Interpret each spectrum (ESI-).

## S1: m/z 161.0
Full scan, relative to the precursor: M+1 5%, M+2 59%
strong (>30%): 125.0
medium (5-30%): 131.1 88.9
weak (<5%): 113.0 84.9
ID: Tentative composition C6H3Cl2O-. A better scan would help confirm this. Elutes at 46.1 min. Collision energy 35.

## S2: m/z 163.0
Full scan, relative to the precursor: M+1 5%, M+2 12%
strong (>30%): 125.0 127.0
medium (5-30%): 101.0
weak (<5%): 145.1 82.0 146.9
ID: Tentative composition C6H3Cl2O-. The selected precursor is its M+2 isotope peak. Elutes at 46.1 min. Collision energy 35.

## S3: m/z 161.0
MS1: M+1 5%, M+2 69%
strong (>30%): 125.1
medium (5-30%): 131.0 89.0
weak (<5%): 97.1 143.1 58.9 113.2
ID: Tentative composition C6H3Cl2O-. A better scan would help confirm this. Elutes at 46.1 min. Collision energy 35.

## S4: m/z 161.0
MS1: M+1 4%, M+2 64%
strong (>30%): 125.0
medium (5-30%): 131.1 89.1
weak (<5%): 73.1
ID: Tentative composition C6H3Cl2O-. A better scan would help confirm this. Elutes at 46.2 min. Collision energy 35.

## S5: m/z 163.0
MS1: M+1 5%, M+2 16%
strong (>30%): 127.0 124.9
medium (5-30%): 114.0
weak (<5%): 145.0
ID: Tentative composition C6H3Cl2O-. The selected precursor is its M+2 isotope peak. Elutes at 46.2 min. Collision energy 35.

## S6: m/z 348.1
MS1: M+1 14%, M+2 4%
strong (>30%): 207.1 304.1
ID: [M-H]- of C16H19N3O4S; a weak lead is Ampicillin, CC1(C)SC2C(NC(=O)C(N)c3ccccc3)C(=O)N2C1C(=O)O or something close to it. A better scan would help confirm this. Elutes at 46.2 min. Collision energy 35.
Candidates for C16H19N3O4S [M-H]-, with the chance of each: Ampicillin, CC1(C)SC2C(NC(=O)C(N)c3ccccc3)C(=O)N2C1C(=O)O 0.56; CC1(C)SC2CN(NC(=O)Cc3ccccc3)C(=O)N2C1C(=O)O 0.06; Penicillin T, CC1(C)SC2C(NC(=O)Cc3ccc(N)cc3)C(=O)N2C1C(=O)O 0.06; cephradine, CC1=C(C(=O)O)N2C(=O)C(NC(=O)C(N)C3=CCC=CC3)C2SC1 0.04; something else 0.28

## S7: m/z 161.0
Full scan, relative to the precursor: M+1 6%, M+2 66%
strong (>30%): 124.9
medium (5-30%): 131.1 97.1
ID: Tentative composition C6H3Cl2O-. May be an in-source fragment. Elutes at 46.2 min. Collision energy 35.

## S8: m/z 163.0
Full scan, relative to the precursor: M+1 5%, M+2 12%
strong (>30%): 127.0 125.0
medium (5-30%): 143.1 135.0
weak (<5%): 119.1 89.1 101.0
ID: Tentative composition C6H3Cl2O-. The selected precursor is its M+2 isotope peak. Elutes at 46.2 min. Collision energy 35.

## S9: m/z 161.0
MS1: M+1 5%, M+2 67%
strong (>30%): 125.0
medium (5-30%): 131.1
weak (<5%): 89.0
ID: Tentative composition C6H3Cl2O-. A better scan would help confirm this. Elutes at 46.2 min. Collision energy 35.

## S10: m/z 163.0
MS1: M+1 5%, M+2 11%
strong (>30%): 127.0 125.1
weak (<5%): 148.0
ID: Tentative composition C6H3Cl2O-. The selected precursor is its M+2 isotope peak. Elutes at 46.2 min. Collision energy 35.

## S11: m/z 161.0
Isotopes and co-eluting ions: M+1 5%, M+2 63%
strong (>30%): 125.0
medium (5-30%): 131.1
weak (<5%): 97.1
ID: Tentative composition C6H3Cl2O-. Elutes at 46.2 min. Collision energy 35.
Candidates for C6H4Cl2O [M-H]-, with the chance of each: 3,4-Dichlorophenol, Oc1ccc(Cl)c(Cl)c1 0.27; 2,5-Dichlorophenol, Oc1cc(Cl)ccc1Cl 0.10; 2,4-Dichlorophenol, Oc1ccc(Cl)cc1Cl 0.06; something else 0.57

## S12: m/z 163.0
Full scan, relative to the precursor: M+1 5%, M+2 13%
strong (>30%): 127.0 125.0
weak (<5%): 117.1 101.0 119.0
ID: Tentative composition C6H3Cl2O-. The selected precursor is its M+2 isotope peak. Elutes at 46.3 min. Collision energy 35.

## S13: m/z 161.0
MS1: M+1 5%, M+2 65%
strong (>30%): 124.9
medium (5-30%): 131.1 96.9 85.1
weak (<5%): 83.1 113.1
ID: Tentative composition C6H3Cl2O-. A better scan would help confirm this. Elutes at 46.3 min. Collision energy 35.

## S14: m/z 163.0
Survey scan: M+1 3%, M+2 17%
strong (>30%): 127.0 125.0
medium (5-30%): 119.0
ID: Tentative composition C6H3Cl2O-. The selected precursor is its M+2 isotope peak. Elutes at 46.3 min. Collision energy 35.

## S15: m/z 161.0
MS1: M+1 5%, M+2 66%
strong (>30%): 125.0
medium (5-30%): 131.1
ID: Tentative composition C6H3Cl2O-. A better scan would help confirm this. Elutes at 46.3 min. Collision energy 35.

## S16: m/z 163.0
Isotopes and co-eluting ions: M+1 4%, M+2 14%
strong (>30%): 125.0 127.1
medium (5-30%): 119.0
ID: Tentative composition C6H3Cl2O-. The selected precursor is its M+2 isotope peak. Elutes at 46.3 min. Collision energy 35.

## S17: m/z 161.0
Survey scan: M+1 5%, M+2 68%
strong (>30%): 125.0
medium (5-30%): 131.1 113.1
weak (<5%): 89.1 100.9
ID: Tentative composition C6H3Cl2O-. A better scan would help confirm this. Elutes at 46.3 min. Collision energy 35.

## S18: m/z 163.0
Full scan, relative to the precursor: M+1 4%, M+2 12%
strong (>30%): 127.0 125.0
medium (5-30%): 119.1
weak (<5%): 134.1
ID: Likely inorganic or metal-containing ion. A better scan would help confirm this. Elutes at 46.3 min. Collision energy 35.

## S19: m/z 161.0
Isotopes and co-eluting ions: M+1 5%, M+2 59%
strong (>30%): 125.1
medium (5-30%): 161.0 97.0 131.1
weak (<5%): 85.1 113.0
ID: Tentative composition C6H3Cl2O-. A better scan would help confirm this. Elutes at 46.4 min. Collision energy 35.

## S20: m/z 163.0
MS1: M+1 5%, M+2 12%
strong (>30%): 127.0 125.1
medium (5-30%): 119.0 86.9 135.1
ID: Likely inorganic or metal-containing ion. A better scan would help confirm this. Elutes at 46.4 min. Collision energy 35.

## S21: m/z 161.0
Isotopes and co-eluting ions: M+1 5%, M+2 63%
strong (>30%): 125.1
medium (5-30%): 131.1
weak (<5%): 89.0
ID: Tentative composition C6H3Cl2O-. A better scan would help confirm this. Elutes at 46.4 min. Collision energy 35.

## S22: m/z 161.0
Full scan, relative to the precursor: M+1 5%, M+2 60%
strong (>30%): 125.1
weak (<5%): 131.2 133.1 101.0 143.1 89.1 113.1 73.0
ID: Tentative composition C6H3Cl2O-. A better scan would help confirm this. Elutes at 46.4 min. Collision energy 35.

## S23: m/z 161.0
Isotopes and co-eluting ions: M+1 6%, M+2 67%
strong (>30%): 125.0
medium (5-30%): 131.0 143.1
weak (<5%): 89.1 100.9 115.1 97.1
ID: Tentative composition C6H3Cl2O-. May be an in-source fragment. Elutes at 46.4 min. Collision energy 35.

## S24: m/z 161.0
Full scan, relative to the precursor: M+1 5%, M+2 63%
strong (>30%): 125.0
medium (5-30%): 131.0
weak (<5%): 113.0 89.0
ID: Tentative composition C6H3Cl2O-. May be an in-source fragment. Elutes at 46.5 min. Collision energy 35.

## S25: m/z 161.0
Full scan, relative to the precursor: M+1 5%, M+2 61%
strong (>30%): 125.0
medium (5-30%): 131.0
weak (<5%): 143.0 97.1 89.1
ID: The ion is C6H3Cl2O-. May be an in-source fragment. Elutes at 46.5 min. Collision energy 35.

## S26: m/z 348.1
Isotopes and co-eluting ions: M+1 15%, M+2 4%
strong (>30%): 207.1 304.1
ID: Tentative composition C16H18N3O4S-. A better scan would help confirm this. Elutes at 46.5 min. Collision energy 35.

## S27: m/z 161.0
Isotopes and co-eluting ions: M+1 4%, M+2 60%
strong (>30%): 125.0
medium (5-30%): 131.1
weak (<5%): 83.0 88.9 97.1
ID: Tentative composition C6H3Cl2O-. A better scan would help confirm this. Elutes at 46.5 min. Collision energy 35.

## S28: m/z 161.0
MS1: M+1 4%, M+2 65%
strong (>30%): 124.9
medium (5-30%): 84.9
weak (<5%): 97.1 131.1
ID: Tentative composition C6H3Cl2O-. May be an in-source fragment. Elutes at 46.6 min. Collision energy 35.

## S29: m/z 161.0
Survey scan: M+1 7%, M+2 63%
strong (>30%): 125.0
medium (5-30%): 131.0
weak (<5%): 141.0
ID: Tentative composition C6H3Cl2O-. A better scan would help confirm this. Elutes at 46.6 min. Collision energy 35.

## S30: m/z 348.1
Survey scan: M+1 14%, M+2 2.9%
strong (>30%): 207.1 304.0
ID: [M-H]- of C16H19N3O4S; a weak lead is Ampicillin, CC1(C)SC2C(NC(=O)C(N)c3ccccc3)C(=O)N2C1C(=O)O or something close to it. A better scan would help confirm this. Elutes at 46.6 min. Collision energy 35.
Candidates for C16H19N3O4S [M-H]-, with the chance of each: Ampicillin, CC1(C)SC2C(NC(=O)C(N)c3ccccc3)C(=O)N2C1C(=O)O 0.56; CC1(C)SC2CN(NC(=O)Cc3ccccc3)C(=O)N2C1C(=O)O 0.03; CC1(C(=O)O)CSC2C(NC(=O)C(N)c3ccccc3)C(=O)N2C1 0.03; something else 0.38

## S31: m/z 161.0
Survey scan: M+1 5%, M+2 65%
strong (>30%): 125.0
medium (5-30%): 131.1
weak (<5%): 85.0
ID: Tentative composition C6H3Cl2O-. A better scan would help confirm this. Elutes at 46.6 min. Collision energy 35.

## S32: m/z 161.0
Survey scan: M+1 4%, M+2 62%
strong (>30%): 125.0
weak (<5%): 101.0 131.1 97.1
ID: Tentative composition C6H3Cl2O-. May be an in-source fragment. Elutes at 46.7 min. Collision energy 35.

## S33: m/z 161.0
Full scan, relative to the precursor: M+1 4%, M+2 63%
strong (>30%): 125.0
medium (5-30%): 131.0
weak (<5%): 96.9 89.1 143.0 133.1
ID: Tentative composition C6H3Cl2O-. A better scan would help confirm this. Elutes at 46.7 min. Collision energy 35.

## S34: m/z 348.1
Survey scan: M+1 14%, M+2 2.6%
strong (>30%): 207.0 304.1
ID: [M-H]- of C16H19N3O4S; a weak lead is Ampicillin, CC1(C)SC2C(NC(=O)C(N)c3ccccc3)C(=O)N2C1C(=O)O or something close to it. A better scan would help confirm this. Elutes at 46.7 min. Collision energy 35.
Candidates for C16H19N3O4S [M-H]-, with the chance of each: Ampicillin, CC1(C)SC2C(NC(=O)C(N)c3ccccc3)C(=O)N2C1C(=O)O 0.56; CC1(C)SC2CN(NC(=O)Cc3ccccc3)C(=O)N2C1C(=O)O 0.03; CC1(C(=O)O)CSC2C(NC(=O)C(N)c3ccccc3)C(=O)N2C1 0.03; something else 0.38

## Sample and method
Listed for the study as a whole: Jatropha curcas, blank sample
Instrument: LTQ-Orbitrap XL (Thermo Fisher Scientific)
Sample metadata: isolate: KDRI2022_SE15_JC0004; dev stage: stage 4; organism: Jatropha curcas; tissue: fruit
Title: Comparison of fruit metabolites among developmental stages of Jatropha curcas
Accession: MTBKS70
